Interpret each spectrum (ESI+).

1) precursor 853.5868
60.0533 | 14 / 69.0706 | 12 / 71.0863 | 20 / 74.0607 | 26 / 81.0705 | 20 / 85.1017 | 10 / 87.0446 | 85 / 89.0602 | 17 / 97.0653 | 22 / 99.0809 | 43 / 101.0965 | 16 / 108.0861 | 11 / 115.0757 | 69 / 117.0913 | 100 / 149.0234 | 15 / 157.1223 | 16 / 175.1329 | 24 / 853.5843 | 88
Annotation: By mass alone: 117.0913 C6H13O2+, 115.0757 C6H11O2+, 101.0965 C6H13O+, 99.0809 C6H11O+, 97.0653 C6H9O+, 89.0602 C4H9O2+, 87.0446 C4H7O2+, 85.1017 C6H13+, 81.0705 C6H9+, 74.0607 C3H8NO+, 71.0863 C5H11+, 69.0706 C5H9+. Possible markers: 89.0602 (polyethylene glycol unit). No formula scored well. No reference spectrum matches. Elutes at 4004 s.

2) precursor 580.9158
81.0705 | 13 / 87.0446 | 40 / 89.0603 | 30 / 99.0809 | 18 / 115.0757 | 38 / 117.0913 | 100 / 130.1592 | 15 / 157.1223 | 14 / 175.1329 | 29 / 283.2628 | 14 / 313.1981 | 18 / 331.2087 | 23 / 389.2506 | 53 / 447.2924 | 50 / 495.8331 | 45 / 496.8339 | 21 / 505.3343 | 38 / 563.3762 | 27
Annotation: By mass alone: 130.1592 C8H20N+, 117.0913 C6H13O2+, 115.0757 C6H11O2+, 99.0809 C6H11O+, 89.0603 C4H9O2+, 87.0446 C4H7O2+, 81.0705 C6H9+. Possible markers: 89.0603 (polyethylene glycol unit). No formula scored well. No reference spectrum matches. Elutes at 4006 s.

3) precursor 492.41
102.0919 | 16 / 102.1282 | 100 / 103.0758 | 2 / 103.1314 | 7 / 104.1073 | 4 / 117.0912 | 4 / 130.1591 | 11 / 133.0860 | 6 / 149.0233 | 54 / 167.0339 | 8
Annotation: By mass alone: 130.1591 C8H20N+, 102.1282 C6H16N+, 102.0919 C5H12NO+. No formula scored well. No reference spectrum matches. Elutes at 4008 s.

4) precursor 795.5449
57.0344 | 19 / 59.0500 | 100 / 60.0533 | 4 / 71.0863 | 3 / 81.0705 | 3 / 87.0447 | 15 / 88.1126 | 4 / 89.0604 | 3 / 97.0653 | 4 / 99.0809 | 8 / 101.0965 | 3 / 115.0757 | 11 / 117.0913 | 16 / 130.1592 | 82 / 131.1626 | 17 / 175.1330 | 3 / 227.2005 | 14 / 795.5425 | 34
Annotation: By mass alone: 130.1592 C8H20N+, 117.0913 C6H13O2+, 115.0757 C6H11O2+, 99.0809 C6H11O+, 87.0447 C4H7O2+, 59.0500 C3H7O+, 57.0344 C3H5O+. No formula scored well. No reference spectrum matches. Elutes at 4010 s.

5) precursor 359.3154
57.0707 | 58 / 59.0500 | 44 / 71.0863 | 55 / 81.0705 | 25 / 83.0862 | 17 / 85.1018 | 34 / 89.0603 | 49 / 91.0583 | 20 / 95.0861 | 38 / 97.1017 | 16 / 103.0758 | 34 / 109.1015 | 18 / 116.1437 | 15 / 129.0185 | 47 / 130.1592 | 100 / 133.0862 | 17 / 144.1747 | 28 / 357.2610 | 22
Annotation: By mass alone: 144.1747 C9H22N+, 130.1592 C8H20N+, 116.1437 C7H18N+, 109.1015 C8H13+, 103.0758 C5H11O2+, 97.1017 C7H13+, 95.0861 C7H11+, 89.0603 C4H9O2+, 85.1018 C6H13+, 83.0862 C6H11+, 81.0705 C6H9+, 71.0863 C5H11+, 59.0500 C3H7O+, 57.0707 C4H9+. Possible markers: 89.0603 (polyethylene glycol unit). No formula scored well. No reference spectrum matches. Elutes at 4011 s.

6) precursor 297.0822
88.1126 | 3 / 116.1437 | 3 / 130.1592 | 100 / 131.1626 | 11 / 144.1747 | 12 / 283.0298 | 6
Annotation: No formula scored well. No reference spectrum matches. Elutes at 4011 s.

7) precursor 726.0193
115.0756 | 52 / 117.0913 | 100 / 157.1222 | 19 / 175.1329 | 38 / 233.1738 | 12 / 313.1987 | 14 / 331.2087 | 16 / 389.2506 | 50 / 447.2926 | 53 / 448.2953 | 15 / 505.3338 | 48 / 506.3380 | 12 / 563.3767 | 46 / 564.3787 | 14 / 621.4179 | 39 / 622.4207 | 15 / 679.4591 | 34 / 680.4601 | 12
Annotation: By mass alone: 117.0913 C6H13O2+, 115.0756 C6H11O2+. No formula scored well. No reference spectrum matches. Elutes at 4012 s.

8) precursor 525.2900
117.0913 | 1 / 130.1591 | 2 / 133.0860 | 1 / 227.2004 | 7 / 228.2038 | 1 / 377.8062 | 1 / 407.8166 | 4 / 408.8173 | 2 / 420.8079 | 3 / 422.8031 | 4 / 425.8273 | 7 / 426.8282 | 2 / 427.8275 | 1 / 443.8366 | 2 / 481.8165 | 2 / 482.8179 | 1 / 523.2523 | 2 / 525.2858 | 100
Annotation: By mass alone: 130.1591 C8H20N+, 117.0913 C6H13O2+. No formula scored well. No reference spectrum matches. Elutes at 4016 s.

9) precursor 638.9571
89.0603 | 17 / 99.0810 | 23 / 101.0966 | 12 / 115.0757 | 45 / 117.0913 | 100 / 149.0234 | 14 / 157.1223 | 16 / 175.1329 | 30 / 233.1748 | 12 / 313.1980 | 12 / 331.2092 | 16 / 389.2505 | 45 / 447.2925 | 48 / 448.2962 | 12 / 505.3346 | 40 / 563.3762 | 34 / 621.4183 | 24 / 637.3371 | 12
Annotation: By mass alone: 117.0913 C6H13O2+, 115.0757 C6H11O2+, 101.0966 C6H13O+, 99.0810 C6H11O+, 89.0603 C4H9O2+. Possible markers: 89.0603 (polyethylene glycol unit). No formula scored well. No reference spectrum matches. Elutes at 4016 s.

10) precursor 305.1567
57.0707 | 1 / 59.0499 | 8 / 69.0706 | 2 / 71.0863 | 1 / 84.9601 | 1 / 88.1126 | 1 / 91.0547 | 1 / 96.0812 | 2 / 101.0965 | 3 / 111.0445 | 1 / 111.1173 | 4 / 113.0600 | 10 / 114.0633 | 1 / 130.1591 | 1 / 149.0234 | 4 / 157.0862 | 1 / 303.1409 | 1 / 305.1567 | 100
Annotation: By mass alone: 130.1591 C8H20N+, 113.0600 C6H9O2+, 111.1173 C8H15+, 111.0445 C6H7O2+, 101.0965 C6H13O+, 96.0812 C6H10N+, 91.0547 C7H7+, 88.1126 C5H14N+, 71.0863 C5H11+, 69.0706 C5H9+, 59.0499 C3H7O+, 57.0707 C4H9+. No formula scored well. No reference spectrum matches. Elutes at 4016 s.

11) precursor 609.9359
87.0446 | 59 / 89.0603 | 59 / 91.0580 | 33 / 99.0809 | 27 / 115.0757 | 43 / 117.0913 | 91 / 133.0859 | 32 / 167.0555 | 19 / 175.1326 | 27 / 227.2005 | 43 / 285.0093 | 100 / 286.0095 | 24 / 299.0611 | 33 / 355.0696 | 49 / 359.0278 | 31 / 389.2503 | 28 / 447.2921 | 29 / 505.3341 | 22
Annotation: By mass alone: 117.0913 C6H13O2+, 115.0757 C6H11O2+, 99.0809 C6H11O+, 89.0603 C4H9O2+, 87.0446 C4H7O2+. Possible markers: 89.0603 (polyethylene glycol unit). No formula scored well. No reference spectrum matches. Elutes at 4017 s.

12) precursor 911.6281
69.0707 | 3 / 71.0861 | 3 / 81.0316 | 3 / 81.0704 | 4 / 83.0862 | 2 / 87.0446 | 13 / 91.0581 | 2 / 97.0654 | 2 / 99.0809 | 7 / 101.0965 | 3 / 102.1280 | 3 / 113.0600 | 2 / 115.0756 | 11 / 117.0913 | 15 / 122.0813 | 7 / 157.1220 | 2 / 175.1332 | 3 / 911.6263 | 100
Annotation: By mass alone: 122.0813 C4H12NO3+, 117.0913 C6H13O2+, 115.0756 C6H11O2+, 113.0600 C6H9O2+, 102.1280 C6H16N+, 101.0965 C6H13O+, 99.0809 C6H11O+, 97.0654 C6H9O+, 87.0446 C4H7O2+, 83.0862 C6H11+, 81.0704 C6H9+, 71.0861 C5H11+, 69.0707 C5H9+. No formula scored well. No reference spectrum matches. Elutes at 4017 s.

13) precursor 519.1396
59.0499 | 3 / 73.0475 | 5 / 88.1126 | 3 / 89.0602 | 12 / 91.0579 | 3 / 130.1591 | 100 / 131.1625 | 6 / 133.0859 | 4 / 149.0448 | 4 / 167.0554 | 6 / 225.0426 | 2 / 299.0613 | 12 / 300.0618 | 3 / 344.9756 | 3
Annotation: By mass alone: 130.1591 C8H20N+, 89.0602 C4H9O2+. No formula scored well. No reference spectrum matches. Elutes at 4019 s.

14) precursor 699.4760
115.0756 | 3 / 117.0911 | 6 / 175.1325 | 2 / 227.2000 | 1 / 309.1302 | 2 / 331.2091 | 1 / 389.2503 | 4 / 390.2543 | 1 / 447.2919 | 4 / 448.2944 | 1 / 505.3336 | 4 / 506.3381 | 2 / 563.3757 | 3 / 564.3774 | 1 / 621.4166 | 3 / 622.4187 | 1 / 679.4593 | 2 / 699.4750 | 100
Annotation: No formula scored well. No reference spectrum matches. Elutes at 4021 s.

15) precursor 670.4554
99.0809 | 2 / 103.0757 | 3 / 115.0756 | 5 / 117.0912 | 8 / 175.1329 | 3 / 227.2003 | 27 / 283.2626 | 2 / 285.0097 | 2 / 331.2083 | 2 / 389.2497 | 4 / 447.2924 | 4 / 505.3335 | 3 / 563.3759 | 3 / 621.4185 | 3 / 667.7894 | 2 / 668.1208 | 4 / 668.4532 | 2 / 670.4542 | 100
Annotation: By mass alone: 115.0756 C6H11O2+, 103.0757 C5H11O2+, 99.0809 C6H11O+. No formula scored well. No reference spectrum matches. Elutes at 4022 s.

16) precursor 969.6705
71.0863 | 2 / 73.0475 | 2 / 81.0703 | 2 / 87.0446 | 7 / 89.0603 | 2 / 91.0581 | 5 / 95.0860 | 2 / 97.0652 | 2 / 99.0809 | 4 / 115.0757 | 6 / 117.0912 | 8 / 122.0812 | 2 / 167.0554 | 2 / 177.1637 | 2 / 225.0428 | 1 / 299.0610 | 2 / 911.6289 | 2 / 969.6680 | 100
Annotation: By mass alone: 122.0812 C4H12NO3+, 115.0757 C6H11O2+, 99.0809 C6H11O+, 97.0652 C6H9O+, 95.0860 C7H11+, 89.0603 C4H9O2+, 87.0446 C4H7O2+, 81.0703 C6H9+, 71.0863 C5H11+. Possible markers: 89.0603 (polyethylene glycol unit). No formula scored well. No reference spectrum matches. Elutes at 4022 s.

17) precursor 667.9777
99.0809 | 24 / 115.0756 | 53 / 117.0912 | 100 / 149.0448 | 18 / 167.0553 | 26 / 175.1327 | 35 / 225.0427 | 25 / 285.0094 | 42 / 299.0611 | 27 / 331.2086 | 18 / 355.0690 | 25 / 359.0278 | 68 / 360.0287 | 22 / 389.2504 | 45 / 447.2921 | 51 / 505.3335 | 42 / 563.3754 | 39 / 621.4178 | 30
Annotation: Likely siloxane background ion. This scan alone may not settle the call. Confidence 0.90. Elutes at 4023 s.

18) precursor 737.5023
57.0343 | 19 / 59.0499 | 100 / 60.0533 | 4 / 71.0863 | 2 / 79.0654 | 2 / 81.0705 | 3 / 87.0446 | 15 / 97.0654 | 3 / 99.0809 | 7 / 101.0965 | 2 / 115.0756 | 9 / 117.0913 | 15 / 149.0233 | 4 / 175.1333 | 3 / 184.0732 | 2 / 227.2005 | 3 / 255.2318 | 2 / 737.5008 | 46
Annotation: By mass alone: 117.0913 C6H13O2+, 115.0756 C6H11O2+, 99.0809 C6H11O+, 87.0446 C4H7O2+, 59.0499 C3H7O+, 57.0343 C3H5O+. No formula scored well. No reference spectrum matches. Elutes at 4023 s.

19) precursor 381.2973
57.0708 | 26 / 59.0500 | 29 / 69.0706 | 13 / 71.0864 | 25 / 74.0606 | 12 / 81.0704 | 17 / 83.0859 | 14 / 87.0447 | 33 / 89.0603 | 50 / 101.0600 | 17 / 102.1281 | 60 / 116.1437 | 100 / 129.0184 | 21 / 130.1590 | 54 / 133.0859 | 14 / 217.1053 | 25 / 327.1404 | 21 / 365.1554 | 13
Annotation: By mass alone: 130.1590 C8H20N+, 116.1437 C7H18N+, 102.1281 C6H16N+, 101.0600 C5H9O2+, 89.0603 C4H9O2+, 87.0447 C4H7O2+, 83.0859 C6H11+, 81.0704 C6H9+, 74.0606 C3H8NO+, 71.0864 C5H11+, 69.0706 C5H9+, 59.0500 C3H7O+, 57.0708 C4H9+. Possible markers: 89.0603 (polyethylene glycol unit). No formula scored well. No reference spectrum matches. Elutes at 4025 s.

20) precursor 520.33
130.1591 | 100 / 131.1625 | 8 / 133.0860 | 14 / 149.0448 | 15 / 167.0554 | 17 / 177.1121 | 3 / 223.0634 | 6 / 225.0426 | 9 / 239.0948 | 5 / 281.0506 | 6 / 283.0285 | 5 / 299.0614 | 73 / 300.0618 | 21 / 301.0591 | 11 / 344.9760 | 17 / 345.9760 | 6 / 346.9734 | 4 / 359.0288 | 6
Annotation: Likely siloxane background ion. This scan alone may not settle the call. Confidence 0.93. Elutes at 4033 s.

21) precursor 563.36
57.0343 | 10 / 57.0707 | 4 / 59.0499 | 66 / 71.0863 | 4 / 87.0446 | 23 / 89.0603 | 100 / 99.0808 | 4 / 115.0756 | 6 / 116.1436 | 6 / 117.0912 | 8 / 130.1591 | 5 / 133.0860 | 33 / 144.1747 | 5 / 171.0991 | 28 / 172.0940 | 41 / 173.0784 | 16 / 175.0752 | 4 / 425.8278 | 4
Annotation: By mass alone: 116.1436 C7H18N+, 115.0756 C6H11O2+, 89.0603 C4H9O2+, 87.0446 C4H7O2+, 59.0499 C3H7O+, 57.0343 C3H5O+. Possible markers: 89.0603 (polyethylene glycol unit). No formula scored well. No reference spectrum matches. Elutes at 4042 s.

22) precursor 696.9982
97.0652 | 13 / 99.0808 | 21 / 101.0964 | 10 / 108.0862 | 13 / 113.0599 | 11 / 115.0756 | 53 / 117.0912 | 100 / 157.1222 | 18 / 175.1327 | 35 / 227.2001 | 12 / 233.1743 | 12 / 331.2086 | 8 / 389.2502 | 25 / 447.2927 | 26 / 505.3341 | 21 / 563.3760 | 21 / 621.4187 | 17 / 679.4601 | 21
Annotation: By mass alone: 115.0756 C6H11O2+, 101.0964 C6H13O+, 99.0808 C6H11O+, 97.0652 C6H9O+. No formula scored well. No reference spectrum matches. Elutes at 4045 s.

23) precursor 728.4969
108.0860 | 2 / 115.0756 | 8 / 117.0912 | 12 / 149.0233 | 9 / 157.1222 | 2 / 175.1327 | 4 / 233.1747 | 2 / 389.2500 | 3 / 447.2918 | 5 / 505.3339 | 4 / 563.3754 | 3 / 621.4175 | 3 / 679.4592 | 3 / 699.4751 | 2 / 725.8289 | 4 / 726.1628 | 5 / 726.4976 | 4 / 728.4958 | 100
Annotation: By mass alone: 115.0756 C6H11O2+. No formula scored well. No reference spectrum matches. Elutes at 4046 s.

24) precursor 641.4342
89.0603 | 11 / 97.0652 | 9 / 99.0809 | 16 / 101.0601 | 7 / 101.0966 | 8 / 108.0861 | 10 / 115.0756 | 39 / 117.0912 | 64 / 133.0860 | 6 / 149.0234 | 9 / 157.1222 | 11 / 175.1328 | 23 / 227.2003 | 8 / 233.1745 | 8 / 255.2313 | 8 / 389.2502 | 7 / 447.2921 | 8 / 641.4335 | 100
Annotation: By mass alone: 117.0912 C6H13O2+, 115.0756 C6H11O2+, 101.0966 C6H13O+, 101.0601 C5H9O2+, 99.0809 C6H11O+, 97.0652 C6H9O+, 89.0603 C4H9O2+. Possible markers: 89.0603 (polyethylene glycol unit). No formula scored well. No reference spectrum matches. Elutes at 4048 s.

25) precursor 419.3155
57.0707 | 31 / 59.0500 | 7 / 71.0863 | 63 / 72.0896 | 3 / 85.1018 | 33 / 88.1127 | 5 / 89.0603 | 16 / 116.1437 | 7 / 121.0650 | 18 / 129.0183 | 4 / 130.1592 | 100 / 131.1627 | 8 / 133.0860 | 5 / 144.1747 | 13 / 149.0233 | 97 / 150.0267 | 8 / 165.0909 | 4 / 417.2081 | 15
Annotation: By mass alone: 144.1747 C9H22N+, 130.1592 C8H20N+, 116.1437 C7H18N+, 89.0603 C4H9O2+, 85.1018 C6H13+, 71.0863 C5H11+, 59.0500 C3H7O+, 57.0707 C4H9+. Possible markers: 89.0603 (polyethylene glycol unit). No formula scored well. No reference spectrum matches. Elutes at 4050 s.

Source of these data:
Organism: Theonella swinhoei
MS platform: Q Exactive
Preparation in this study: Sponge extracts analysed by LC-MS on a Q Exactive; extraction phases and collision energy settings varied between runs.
Title: Theonella swinhoei (white chemotype)
